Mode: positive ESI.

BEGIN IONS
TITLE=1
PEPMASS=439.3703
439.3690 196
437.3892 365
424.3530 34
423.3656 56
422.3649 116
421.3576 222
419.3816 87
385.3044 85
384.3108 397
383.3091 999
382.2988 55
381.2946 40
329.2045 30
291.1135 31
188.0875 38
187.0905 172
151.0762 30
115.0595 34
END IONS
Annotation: Losses from the precursor: H2O to 421.3576, C4H8 to 383.3091. It comes off at 2.3 min.

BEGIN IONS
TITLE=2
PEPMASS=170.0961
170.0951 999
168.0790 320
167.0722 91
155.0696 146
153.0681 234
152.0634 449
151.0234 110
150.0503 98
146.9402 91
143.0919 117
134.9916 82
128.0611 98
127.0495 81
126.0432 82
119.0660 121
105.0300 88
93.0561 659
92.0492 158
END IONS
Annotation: Tentative formulas, best first: C12H12N+ 0.93. Assuming C12H12N+: main product ions: 153.0681 C12H9+, 92.0492 C6H6N+. Losses from the precursor: C6H6 to 92.0492. It comes off at 2.3 min.

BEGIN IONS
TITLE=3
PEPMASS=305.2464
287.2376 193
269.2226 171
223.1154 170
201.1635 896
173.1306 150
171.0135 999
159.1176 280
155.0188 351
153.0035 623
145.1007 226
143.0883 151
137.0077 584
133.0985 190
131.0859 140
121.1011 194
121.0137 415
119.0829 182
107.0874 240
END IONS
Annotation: Ion formula C20H33O2+; adduct and structure open. Some main peaks are unassigned, so the spectrum may be mixed. It comes off at 2.7 min.

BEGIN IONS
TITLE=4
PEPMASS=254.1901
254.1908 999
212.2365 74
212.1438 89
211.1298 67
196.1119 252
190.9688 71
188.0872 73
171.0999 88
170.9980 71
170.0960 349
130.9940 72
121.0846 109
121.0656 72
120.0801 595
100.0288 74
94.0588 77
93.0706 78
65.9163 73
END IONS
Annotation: Ion formula probably C18H24N+. It comes off at 2.9 min.

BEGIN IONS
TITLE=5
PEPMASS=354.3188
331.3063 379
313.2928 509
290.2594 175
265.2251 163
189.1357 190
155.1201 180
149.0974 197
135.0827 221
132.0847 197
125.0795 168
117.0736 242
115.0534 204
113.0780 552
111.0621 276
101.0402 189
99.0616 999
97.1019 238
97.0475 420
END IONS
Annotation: By mass alone: 97.1019 C7H13+. It comes off at 6.2 min.

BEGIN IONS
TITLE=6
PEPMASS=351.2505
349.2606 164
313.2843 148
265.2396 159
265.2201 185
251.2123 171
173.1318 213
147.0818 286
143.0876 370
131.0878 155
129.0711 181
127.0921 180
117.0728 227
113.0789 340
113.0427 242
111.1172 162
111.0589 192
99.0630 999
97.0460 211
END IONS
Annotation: By mass alone: 111.1172 C8H15+. It comes off at 6.8 min.

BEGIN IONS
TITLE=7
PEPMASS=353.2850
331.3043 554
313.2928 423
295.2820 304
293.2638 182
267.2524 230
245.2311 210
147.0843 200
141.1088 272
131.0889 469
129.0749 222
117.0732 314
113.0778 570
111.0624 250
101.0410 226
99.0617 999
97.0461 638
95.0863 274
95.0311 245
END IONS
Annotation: Losses from the precursor: C2H4O2 to 293.2638. By mass alone: 95.0863 C7H11+. It comes off at 6.8 min.

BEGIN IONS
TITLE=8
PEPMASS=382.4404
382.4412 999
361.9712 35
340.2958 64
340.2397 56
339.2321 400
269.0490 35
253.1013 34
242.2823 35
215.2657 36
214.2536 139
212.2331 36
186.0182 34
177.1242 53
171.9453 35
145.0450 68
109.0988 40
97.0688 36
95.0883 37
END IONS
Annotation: Ion formula probably C26H56N+. It comes off at 6.8 min.

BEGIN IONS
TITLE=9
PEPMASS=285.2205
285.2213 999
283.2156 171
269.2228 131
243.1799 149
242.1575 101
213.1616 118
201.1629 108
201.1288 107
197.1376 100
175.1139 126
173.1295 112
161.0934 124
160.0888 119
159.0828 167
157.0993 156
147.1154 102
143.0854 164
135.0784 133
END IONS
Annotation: Ion formula probably C20H29O+. It comes off at 6.9 min.

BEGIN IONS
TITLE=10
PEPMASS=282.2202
282.2213 999 C20H28N+ precursor
250.9806 62
235.8820 57
221.1365 49
212.1418 63 C15H18N+
211.1322 130
210.1281 71 C15H16N+
208.8901 50
173.0966 51
171.0862 51
138.0690 51
135.1004 204
134.1338 53
134.0968 937 C9H12N+
130.0129 50
106.0592 68
105.0646 49
82.0784 54
END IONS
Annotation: C20H28N+; most likely C20H27N as [M+H]+. No structure assigned. This scan alone may not settle the call. (p = 0.78). It comes off at 7.0 min.
Candidates for C20H27N [M+H]+, with the chance of each: DBDPA, CC(C)(C)c1ccc(Nc2ccc(C(C)(C)C)cc2)cc1 (0.30); N-phenyl-4-(2,4,4-trimethylpentan-2-yl)aniline, CC(C)(C)CC(C)(C)c1ccc(Nc2ccccc2)cc1 (0.14); not listed (0.56)

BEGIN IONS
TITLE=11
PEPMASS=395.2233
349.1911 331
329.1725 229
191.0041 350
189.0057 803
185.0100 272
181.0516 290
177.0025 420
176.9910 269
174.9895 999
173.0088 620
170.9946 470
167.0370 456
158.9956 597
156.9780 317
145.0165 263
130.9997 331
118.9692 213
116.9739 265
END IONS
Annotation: Unassigned. It comes off at 7.2 min.

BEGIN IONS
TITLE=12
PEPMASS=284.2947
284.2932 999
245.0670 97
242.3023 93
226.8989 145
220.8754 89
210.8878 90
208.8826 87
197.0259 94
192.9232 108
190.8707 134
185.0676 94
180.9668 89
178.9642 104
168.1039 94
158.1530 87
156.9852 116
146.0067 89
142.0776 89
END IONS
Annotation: Ion formula probably C18H38NO+. It comes off at 7.4 min.

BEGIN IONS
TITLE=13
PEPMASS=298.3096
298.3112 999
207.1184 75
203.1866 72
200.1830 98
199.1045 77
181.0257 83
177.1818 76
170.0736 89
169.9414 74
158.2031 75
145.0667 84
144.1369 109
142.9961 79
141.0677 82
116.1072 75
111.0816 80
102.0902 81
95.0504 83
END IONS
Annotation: Ion formula probably C19H40NO+. It comes off at 10.4 min.

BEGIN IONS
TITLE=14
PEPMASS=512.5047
512.5008 444 C32H66NO3+ precursor
430.3325 142
427.2523 97
311.2994 104
309.1907 107
293.0392 97
283.3031 102
283.2617 545 C18H35O2+
274.2715 149 C16H36NO2+
257.2542 104
256.3177 102
256.2639 999 C16H34NO+
228.2314 104 C14H30NO+
204.8274 103
191.0535 95
189.1323 106
171.0235 93
148.0892 104
END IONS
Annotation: Ion formula probably C32H66NO3+. (p = 0.81). It comes off at 10.7 min.

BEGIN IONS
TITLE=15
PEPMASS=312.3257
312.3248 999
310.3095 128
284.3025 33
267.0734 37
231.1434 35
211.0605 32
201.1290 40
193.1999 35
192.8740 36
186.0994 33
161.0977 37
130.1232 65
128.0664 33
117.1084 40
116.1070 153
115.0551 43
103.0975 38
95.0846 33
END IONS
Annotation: Ion formula probably C20H42NO+. It comes off at 10.8 min.

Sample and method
Organism or sample type: Homo sapiens
Mass spectrometer: maXis
Study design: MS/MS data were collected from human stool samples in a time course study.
Method: maXis instrument, MS/MS
Material: stool
Dataset: Human Stool Study from Human Stool
Repository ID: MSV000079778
